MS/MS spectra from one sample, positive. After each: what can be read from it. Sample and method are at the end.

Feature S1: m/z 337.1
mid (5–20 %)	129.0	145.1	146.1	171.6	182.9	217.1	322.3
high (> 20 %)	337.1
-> Tentative composition C18H18NaO5+. This scan alone may not settle the call. Retention 7.0 min.

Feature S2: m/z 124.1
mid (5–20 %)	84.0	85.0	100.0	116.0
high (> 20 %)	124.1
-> Tentative composition C6H10N3+. This scan alone may not settle the call. Retention 6.4 min.

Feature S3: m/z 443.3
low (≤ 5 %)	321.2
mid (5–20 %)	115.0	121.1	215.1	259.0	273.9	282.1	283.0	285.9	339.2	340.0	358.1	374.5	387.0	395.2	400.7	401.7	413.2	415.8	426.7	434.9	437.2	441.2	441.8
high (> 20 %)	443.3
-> The ion is C23H48NaO6+. Another ion of the same compound would help confirm this. Retention 6.6 min.

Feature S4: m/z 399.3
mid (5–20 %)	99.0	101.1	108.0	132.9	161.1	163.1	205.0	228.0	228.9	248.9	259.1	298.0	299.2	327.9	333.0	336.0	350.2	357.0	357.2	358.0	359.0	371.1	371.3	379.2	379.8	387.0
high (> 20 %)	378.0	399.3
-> Tentative composition C23H43O5+. Another ion of the same compound would help confirm this. Retention 6.7 min.

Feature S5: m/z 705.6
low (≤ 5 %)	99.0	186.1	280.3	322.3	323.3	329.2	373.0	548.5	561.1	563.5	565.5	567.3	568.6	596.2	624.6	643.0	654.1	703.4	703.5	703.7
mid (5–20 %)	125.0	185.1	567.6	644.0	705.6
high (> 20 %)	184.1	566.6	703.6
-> A weak lead: SM 34:0;O2, C39H81N2O6P, [M+H]+. This scan alone may not settle the call. Retention 6.6 min.

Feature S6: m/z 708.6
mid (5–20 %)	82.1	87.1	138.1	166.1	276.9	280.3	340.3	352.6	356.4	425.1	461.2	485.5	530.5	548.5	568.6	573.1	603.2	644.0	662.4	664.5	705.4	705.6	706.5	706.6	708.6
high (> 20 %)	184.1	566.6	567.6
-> Tentative composition C39H81NO7P+. The selected precursor is its M+2 isotope peak. Retention 6.6 min.

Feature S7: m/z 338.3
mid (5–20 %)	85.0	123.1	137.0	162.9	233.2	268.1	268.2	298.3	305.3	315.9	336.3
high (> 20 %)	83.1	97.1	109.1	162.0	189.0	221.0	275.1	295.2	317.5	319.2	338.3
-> The ion is C22H44NO+. This scan alone may not settle the call. Retention 7.0 min.

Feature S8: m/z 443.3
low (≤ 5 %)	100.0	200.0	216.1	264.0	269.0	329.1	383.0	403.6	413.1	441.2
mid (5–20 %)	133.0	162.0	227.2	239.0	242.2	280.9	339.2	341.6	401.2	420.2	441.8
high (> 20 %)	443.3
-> The ion is C23H48NaO6+. Another ion of the same compound would help confirm this. Retention 6.6 min.

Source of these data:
Instrument: impact
Run type: blank
Method: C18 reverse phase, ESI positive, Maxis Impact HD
Title: Malawi Legume Study
